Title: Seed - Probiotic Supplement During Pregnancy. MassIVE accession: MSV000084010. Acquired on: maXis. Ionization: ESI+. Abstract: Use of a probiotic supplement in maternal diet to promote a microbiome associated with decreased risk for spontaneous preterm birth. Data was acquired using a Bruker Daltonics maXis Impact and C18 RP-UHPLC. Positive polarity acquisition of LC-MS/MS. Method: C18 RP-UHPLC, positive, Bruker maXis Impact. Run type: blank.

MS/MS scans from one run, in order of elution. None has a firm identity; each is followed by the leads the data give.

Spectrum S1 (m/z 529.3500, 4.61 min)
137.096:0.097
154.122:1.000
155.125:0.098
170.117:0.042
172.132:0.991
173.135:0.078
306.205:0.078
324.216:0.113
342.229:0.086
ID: Best ion formula, uncertain: C27H49N2O8+.
Annotated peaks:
m/z 342.229 C18H32NO5+
m/z 324.216 C18H30NO4+
m/z 306.205 C18H28NO3+
m/z 172.132 C9H18NO2+
m/z 170.117 C9H16NO2+
m/z 154.122 C9H16NO+
m/z 137.096 C9H13O+

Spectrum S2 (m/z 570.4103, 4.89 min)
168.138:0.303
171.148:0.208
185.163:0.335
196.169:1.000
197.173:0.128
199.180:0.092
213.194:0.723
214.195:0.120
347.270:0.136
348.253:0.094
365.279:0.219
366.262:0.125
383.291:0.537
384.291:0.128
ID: Best ion formula, uncertain: C30H56N3O7+. A better scan would help confirm this.
Annotated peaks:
m/z 384.291 C20H38N3O4+
m/z 383.291 C21H39N2O4+
m/z 365.279 C21H37N2O3+
m/z 347.270 C21H35N2O2+
m/z 213.194 C12H25N2O+
m/z 199.180 C11H23N2O+
m/z 196.169 C12H22NO+
m/z 185.163 C10H21N2O+
m/z 171.148 C9H19N2O+
m/z 168.138 C10H18NO+

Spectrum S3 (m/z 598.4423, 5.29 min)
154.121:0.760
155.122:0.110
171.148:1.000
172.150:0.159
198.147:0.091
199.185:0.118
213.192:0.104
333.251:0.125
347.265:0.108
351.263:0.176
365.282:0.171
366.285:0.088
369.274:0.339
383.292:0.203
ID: Best ion formula, uncertain: C32H60N3O7+.
Annotated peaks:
m/z 383.292 C21H39N2O4+
m/z 369.274 C20H37N2O4+
m/z 366.285 C18H40NO6+
m/z 365.282 C21H37N2O3+
m/z 351.263 C20H35N2O3+
m/z 198.147 C11H20NO2+
m/z 171.148 C9H19N2O+
m/z 154.121 C9H16NO+

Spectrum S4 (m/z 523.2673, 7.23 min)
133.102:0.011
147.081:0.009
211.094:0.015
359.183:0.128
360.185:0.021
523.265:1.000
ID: [M+Na]+ of C29H40O7; a weak lead is CCCc1ccc(C2OC(C(O)CO)C3OC(c4ccc(CCOC)cc4)OC(CCC)C3O2)cc1 or something close to it. Another ion of the same compound would help confirm this.
Annotated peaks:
m/z 523.265 C29H40NaO7+ (precursor)
m/z 147.081 C10H11O+
m/z 133.102 C10H13+

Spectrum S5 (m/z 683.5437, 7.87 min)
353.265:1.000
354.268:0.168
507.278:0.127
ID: The ion is C38H76NaO8+. A better scan would help confirm this.
